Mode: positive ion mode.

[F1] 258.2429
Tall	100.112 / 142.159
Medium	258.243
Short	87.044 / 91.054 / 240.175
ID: Likely formula C15H31NO2 ([M+H]+, ion C15H32NO2+). tR 5.9 min.

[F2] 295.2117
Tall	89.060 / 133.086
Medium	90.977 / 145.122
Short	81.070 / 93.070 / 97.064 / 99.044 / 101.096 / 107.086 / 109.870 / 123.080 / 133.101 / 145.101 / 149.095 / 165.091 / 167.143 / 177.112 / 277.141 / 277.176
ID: [M+H]+ of C14H30O6; best candidate, uncertain: 2-[2-[2-[2-(2-butoxyethoxy)ethoxy]ethoxy]ethoxy]ethanol, CCCCOCCOCCOCCOCCOCCO. tR 5.9 min.
Structure candidates for C14H30O6 [M+H]+, most likely first: 0.65 2-[2-[2-[2-(2-butoxyethoxy)ethoxy]ethoxy]ethoxy]ethanol, CCCCOCCOCCOCCOCCOCCO | 0.35 something else

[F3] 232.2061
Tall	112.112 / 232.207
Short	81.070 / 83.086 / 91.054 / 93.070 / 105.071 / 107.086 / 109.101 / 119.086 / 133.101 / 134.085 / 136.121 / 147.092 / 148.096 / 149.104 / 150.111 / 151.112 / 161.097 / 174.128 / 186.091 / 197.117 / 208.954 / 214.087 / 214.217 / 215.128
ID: Fragments: 133.101 C10H13+, 112.112 C7H14N+. Likely formula C16H25N ([M+H]+, ion C16H26N+). tR 6.0 min.

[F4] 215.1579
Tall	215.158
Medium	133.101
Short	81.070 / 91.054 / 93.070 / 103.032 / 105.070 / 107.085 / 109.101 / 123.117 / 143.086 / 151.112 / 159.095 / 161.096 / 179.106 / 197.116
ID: Mass differences fit C4H8 to 159.095. Ion formula probably C11H23N2S+. The call may need more than this one scan. tR 6.0 min.

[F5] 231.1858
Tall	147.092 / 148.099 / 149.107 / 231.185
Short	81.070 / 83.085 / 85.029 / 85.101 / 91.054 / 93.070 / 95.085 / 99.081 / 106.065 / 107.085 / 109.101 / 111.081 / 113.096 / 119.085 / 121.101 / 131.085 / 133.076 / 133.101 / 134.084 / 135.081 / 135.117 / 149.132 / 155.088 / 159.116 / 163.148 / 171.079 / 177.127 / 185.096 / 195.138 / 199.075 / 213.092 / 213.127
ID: Fragment formulas: 149.107 C9H13N2+, 147.092 C9H11N2+. Likely formula C15H22N2 ([M+H]+, ion C15H23N2+). tR 6.0 min.

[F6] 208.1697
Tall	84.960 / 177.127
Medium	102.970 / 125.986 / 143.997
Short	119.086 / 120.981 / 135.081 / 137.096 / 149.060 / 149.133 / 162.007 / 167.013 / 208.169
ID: Mass differences fit CH5N to 177.127. Ion formula probably C13H22NO+. Another ion of the same compound would help confirm this. Much of the strong signal is not assigned to this ion. tR 6.0 min.

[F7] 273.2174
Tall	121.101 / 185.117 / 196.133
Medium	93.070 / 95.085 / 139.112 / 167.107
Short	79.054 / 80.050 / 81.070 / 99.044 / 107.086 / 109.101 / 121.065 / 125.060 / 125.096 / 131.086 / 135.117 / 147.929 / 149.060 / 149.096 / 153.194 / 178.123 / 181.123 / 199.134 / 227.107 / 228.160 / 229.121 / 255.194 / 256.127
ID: Ion formula probably C14H29N2O3+. tR 6.1 min.
Structure candidates for C14H28N2O3 [M+H]+, most likely first: 0.11 NCCCCNC(=O)CCCCCCCCC(=O)O (in silico) | 0.89 something else

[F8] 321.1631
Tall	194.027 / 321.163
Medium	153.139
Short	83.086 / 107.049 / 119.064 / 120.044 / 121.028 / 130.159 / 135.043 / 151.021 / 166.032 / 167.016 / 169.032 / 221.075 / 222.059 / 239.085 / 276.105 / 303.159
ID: Fragment formulas: 276.105 C15H18NO2S+, 239.085 C11H15N2O2S+, 194.027 C9H8NO2S+, 169.032 C8H9O2S+, 153.139 C9H17N2+, 120.044 C7H6NO+. Ion formula probably C17H25N2O2S+. tR 6.1 min.

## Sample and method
Source given for the study: environmental samples
Mass spectrometer: Q Exactive
Preparation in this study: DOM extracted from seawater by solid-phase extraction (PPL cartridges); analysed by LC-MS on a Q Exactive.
This injection: method: Q Exactive LC-MS; extract: solid-phase extraction (PPL); material: coral reef seawater dissolved organic matter; setting: coral reef
Study: DOM - Curacao Coral Reef
Accession: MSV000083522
